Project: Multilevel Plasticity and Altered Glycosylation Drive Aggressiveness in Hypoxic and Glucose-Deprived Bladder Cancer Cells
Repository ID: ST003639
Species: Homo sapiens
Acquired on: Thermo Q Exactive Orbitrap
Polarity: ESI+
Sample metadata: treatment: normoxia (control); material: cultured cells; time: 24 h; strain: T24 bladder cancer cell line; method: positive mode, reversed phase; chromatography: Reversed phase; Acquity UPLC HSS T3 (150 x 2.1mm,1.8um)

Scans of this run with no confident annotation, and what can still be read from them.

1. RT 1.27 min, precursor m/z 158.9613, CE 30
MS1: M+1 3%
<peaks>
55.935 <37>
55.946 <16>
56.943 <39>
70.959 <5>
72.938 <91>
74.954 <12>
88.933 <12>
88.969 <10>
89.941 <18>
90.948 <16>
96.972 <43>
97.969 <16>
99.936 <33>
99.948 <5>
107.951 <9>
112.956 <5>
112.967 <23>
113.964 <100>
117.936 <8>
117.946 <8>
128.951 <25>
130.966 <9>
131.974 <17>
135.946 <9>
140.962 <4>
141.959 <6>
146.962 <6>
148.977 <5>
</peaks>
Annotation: Likely inorganic or metal-containing ion.

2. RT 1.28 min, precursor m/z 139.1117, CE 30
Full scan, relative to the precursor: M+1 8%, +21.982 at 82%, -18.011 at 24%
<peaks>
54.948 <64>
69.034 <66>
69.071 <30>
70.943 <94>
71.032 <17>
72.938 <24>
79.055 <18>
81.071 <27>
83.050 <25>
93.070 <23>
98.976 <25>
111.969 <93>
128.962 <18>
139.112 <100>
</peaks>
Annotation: Ion formula C9H15O+; adduct and structure open.

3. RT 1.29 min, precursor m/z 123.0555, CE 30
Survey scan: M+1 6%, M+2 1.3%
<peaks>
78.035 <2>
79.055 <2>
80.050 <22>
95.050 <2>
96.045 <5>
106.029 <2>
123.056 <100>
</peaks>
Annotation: Likely Nicotinamide, NC(=O)c1cccnc1 (C6H6N2O, [M+H]+). Class: Pyridines and derivatives.
Chance of each structure for C6H6N2O [M+H]+: Nicotinamide, NC(=O)c1cccnc1 (88%) | other (12%)
Annotated peaks: m/z 78.035 C5H4N+ loss of CH3NO | m/z 80.050 C5H6N+ loss of HNCO | m/z 96.045 C5H6NO+ loss of HCN | m/z 106.029 C6H4NO+ loss of NH3 | m/z 123.056 C6H7N2O+ (precursor)

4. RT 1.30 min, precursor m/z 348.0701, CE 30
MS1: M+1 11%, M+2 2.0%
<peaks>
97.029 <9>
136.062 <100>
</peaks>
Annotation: Likely adenosine 5'-monophosphate, Nc1ncnc2c1ncn2C1OC(COP(=O)(O)O)C(O)C1O (C10H14N5O7P, [M+H]+). Class: Purine nucleotides.
Chance of each structure for C10H14N5O7P [M+H]+: adenosine 5'-monophosphate, Nc1ncnc2c1ncn2C1OC(COP(=O)(O)O)C(O)C1O (79%) | 2'-Adenylic acid, Nc1ncnc2c1ncn2C1OC(CO)C(O)C1OP(=O)(O)O (5%) | 3'-AMP, Nc1ncnc2c1ncn2C1OC(CO)C(OP(=O)(O)O)C1O (4%) | 7-(5-O-phosphono-ribofuranosyl)-7H-purin-2-amine, N=c1nc2ncn(C3OC(COP(=O)(O)O)C(O)C3O)c2c[nH]1 (3%) | other (9%)
Annotated peaks: m/z 97.029 C5H5O2+

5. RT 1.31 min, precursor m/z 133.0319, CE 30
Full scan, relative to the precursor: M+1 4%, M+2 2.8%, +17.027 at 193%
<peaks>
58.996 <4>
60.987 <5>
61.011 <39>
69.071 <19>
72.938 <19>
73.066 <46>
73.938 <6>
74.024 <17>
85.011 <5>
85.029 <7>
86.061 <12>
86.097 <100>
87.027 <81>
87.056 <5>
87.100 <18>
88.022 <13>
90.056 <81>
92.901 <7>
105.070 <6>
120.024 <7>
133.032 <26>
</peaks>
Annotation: Precursor loses CH2O2 to 87.027. By mass alone: 87.056 C3H7N2O+, 85.029 C4H5O2+, 73.066 C4H9O+, 69.071 C5H9+. Formula: undetermined. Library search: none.

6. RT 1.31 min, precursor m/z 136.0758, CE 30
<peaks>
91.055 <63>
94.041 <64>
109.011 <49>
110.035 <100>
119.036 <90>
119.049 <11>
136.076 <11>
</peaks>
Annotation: Ion formula C8H10NO+; adduct and structure open. Possibly formed in the source. The spectrum may be mixed.

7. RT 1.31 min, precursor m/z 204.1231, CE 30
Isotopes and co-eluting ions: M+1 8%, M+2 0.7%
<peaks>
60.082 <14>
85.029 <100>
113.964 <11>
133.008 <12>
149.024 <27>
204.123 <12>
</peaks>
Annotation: Ion formula C9H18NO4+; adduct and structure open. A better scan would help confirm this.
Chance of each structure for C9H18NO4 [M+H]+: Acetylcarnitine, CC(=O)OC(CC(=O)O)C[N+](C)(C)C (30%) | other (70%)
Annotated peaks: m/z 60.082 C3H10N+ loss of C6H8O4 | m/z 85.029 C4H5O2+ loss of C5H13NO2 | m/z 204.123 C9H18NO4+ (precursor)

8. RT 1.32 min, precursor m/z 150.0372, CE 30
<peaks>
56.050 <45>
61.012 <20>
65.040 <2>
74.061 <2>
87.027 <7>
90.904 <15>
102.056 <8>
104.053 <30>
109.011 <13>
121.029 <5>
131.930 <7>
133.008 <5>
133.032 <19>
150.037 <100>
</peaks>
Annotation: Ion formula C8H8NS+; adduct and structure open. A better scan would help confirm this. The spectrum may be mixed.
